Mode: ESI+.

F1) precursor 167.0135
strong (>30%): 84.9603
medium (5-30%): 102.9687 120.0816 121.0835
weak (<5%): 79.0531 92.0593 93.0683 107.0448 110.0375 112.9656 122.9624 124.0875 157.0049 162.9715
Probably not a sample metabolite as such: calcium adduct ion, CaC5H7N2O2+. (p = 0.86). Retention 50 s.

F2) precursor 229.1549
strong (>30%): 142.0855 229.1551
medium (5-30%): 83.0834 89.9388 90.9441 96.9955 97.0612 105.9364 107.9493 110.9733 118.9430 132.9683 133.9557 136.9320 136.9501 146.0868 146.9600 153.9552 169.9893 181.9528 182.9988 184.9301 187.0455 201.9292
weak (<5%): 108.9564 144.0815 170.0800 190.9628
Tentatively Tmap, CC(C(=O)N1CCCC1C(=O)[O-])[N+](C)(C)C (C11H21N2O3, [M]+). A better scan would help confirm this. (p = 0.63). Retention 54 s.
Possible structures for C11H20N2O3 [M]+ (probability): Tmap, CC(C(=O)N1CCCC1C(=O)[O-])[N+](C)(C)C: 63% | other: 37%
Annotated peaks: 142.0855 C7H12NO2+ (loss of C4H9NO) | 170.0800 C8H12NO3+ (loss of C3H9N) | 229.1551 C11H21N2O3+ precursor

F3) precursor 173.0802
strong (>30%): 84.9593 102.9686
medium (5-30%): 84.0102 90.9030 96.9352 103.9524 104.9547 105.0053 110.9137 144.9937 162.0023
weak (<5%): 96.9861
Ion formula probably C8H13O4+. A better scan would help confirm this. Much of the strong signal is not assigned to this ion. Retention 71 s.

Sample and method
Source: Mus musculus
Mass spectrometer: maXis
Material: heart tissue
Health: uninfected control
Title: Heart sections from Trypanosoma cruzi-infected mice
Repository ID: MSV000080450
